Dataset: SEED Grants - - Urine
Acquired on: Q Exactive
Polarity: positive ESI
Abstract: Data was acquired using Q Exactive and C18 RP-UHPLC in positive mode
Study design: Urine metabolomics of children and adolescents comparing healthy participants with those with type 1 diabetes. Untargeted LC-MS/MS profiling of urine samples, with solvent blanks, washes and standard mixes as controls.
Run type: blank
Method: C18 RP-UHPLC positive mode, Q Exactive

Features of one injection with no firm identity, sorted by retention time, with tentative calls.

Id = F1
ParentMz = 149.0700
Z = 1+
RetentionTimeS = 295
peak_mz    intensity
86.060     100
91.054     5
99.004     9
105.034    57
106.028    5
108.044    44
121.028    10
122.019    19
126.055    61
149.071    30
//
Best ion formula, uncertain: C8H9N2O+.

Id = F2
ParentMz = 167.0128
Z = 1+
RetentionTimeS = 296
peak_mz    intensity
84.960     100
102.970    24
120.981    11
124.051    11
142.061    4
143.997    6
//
Likely inorganic or metal-containing ion. A better scan would help confirm this.

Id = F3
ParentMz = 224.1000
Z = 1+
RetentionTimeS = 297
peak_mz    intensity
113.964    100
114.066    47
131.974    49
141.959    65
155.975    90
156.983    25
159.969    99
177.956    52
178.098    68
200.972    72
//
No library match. No formula scored well. Small ions: 114.066 C4H8N3O+.

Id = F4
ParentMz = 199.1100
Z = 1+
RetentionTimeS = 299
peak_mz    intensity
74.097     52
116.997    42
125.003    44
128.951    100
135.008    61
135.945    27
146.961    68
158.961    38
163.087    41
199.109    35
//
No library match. No formula scored well. Small ions: 74.097 C4H12N+.

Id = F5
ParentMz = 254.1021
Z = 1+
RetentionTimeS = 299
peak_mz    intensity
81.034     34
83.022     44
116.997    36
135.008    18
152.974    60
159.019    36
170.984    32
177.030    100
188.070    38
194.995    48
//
Reads as calcium adduct ion (CaC6H20N3O5+).

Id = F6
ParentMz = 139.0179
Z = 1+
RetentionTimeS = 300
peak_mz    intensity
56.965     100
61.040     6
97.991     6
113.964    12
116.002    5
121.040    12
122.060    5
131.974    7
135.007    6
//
Reads as calcium adduct ion (CaC4H7N2O+). A better scan would help confirm this.

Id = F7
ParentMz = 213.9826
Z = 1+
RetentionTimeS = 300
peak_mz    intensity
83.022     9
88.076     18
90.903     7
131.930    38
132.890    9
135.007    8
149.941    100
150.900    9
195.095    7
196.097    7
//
Likely inorganic or metal-containing ion.

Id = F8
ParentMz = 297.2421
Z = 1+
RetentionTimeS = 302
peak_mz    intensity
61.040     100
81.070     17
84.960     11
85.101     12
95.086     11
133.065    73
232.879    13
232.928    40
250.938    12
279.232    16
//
The ion is C18H33O3+. A better scan would help confirm this. Much of the strong signal is not assigned to this ion.

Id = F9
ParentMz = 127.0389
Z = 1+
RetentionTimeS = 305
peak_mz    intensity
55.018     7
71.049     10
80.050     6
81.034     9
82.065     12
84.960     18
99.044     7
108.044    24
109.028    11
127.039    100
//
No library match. No formula scored well. Precursor loses H2O to 109.028, CO to 99.044, CH2O2 to 81.034. Small ions: 109.028 C6H5O2+, 81.034 C5H5O+, 71.049 C4H7O+.

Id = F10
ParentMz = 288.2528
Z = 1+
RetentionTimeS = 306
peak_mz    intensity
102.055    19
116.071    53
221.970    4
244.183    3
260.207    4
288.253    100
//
Tentatively 2-(dodecylamino)-3-hydroxybutanoic acid, CCCCCCCCCCCCNC(C(=O)O)C(C)O or a related isomer (C16H33NO3, [M+H]+). Likely class: Carboxylic acids and derivatives.
Ranked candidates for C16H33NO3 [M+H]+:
2-(dodecylamino)-3-hydroxybutanoic acid, CCCCCCCCCCCCNC(C(=O)O)C(C)O: 60%
other: 40%

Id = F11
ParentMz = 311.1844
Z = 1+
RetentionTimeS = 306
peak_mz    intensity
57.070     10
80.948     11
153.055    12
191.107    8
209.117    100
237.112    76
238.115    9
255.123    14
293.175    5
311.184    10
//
Likely formula C17H26O5 ([M+H]+, ion C17H27O5+).

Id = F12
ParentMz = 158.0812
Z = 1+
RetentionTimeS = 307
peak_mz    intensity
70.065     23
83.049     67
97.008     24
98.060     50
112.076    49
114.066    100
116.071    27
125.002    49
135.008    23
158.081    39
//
Likely formula C7H11NO3 ([M+H]+, ion C7H12NO3+).

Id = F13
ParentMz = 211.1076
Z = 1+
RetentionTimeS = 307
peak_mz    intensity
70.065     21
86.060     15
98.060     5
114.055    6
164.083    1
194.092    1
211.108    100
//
Peaks explained: 86.060 C4H8NO+, 70.065 C4H8N+. Tentatively Cyclic-Pro-hyp, O=C1C2CC(O)CN2C(=O)C2CCCN12 or a related isomer (C10H14N2O3, [M+H]+). Likely class: Carboxylic acids and derivatives.
Ranked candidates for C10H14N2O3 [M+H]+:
Cyclic-Pro-hyp, O=C1C2CC(O)CN2C(=O)C2CCCN12: 61%
other: 39%

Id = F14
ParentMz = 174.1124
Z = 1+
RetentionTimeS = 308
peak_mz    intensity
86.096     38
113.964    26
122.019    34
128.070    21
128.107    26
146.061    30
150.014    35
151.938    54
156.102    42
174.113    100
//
Likely formula C8H15NO3 ([M+H]+, ion C8H16NO3+).

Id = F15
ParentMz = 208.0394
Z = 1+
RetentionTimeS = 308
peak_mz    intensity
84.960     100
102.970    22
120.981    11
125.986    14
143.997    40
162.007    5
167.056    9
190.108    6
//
Reads as calcium adduct ion (CaC7H10N3O2+).
